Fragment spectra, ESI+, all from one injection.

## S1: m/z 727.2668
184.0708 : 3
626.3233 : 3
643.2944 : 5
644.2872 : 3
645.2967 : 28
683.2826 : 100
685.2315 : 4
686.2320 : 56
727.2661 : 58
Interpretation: Mass differences fit CO2 to 683.2826. Formula: undetermined. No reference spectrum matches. RT 282 s.

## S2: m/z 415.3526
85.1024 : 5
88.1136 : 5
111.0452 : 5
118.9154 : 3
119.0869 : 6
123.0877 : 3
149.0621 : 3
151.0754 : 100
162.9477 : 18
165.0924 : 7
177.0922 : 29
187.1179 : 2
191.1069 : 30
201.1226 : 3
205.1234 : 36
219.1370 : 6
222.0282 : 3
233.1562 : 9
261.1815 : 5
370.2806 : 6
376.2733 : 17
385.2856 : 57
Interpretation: Low-mass fragments fit 165.0924 C10H13O2+, 119.0869 C9H11+, 85.1024 C6H13+. Formula: undetermined. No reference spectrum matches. RT 389 s.

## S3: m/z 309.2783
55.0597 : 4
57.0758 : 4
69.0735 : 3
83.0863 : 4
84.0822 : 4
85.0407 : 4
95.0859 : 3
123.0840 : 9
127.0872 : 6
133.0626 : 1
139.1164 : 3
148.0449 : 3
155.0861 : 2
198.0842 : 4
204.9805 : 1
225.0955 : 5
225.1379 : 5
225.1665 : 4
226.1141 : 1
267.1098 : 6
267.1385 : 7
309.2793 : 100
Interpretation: Low-mass fragments fit 95.0859 C7H11+, 85.0407 C3H5N2O+, 83.0863 C6H11+. Formula: undetermined. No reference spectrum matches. RT 221 s.

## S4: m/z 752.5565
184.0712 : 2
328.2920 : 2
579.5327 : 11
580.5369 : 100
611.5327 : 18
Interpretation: Ranked ion formulas (unconfirmed): C45H74N3O6+ 0.23. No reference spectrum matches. RT 385 s.

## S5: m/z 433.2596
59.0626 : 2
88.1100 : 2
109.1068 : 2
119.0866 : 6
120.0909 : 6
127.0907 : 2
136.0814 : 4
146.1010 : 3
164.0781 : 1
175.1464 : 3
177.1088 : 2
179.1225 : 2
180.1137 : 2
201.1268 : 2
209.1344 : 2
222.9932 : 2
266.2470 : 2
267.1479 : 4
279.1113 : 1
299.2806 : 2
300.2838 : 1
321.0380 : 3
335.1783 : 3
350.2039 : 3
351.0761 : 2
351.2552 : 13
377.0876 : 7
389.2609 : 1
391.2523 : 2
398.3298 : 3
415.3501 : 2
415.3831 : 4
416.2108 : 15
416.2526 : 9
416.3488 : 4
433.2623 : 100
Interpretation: Mass differences fit C2H2O to 391.2523. Low-mass fragments fit 119.0866 C9H11+. Formula: undetermined. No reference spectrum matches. RT 252 s.

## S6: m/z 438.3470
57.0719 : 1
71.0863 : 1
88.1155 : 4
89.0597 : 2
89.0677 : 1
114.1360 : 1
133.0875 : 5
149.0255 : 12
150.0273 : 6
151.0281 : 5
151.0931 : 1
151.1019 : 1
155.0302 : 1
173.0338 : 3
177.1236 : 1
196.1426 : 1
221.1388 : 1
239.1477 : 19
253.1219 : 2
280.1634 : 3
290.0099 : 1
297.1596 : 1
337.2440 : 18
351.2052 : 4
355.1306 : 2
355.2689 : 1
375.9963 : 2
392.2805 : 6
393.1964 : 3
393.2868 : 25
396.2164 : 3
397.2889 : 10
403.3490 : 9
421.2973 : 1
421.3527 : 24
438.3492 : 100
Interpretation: Tentative composition C26H46NO4+. What was isolated is the M+2 isotope of that ion. RT 219 s.

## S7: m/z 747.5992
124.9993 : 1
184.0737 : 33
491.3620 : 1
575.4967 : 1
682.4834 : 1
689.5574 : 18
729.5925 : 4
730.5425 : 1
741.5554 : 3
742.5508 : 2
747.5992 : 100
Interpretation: Mass differences fit H2O to 729.5925. Ranked ion formulas (unconfirmed): C41H84N2O7P+ 0.68. Top candidate: [M+H]+ of C41H83N2O7P. If C41H84N2O7P+: fragment formulas: 729.5925 C41H82N2O6P+, 689.5574 C38H78N2O6P+, 184.0737 C5H15NO4P+. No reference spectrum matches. RT 329 s.

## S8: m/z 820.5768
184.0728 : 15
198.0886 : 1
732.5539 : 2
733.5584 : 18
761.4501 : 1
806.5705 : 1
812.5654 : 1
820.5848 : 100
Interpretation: Tentative composition C47H83NO8P+. A better scan would help confirm this. RT 363 s.

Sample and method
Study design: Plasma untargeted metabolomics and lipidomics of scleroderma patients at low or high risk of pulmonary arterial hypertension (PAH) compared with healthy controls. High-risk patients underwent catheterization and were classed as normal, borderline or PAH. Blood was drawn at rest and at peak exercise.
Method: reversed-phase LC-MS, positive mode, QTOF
Run type: pooled QC
Study: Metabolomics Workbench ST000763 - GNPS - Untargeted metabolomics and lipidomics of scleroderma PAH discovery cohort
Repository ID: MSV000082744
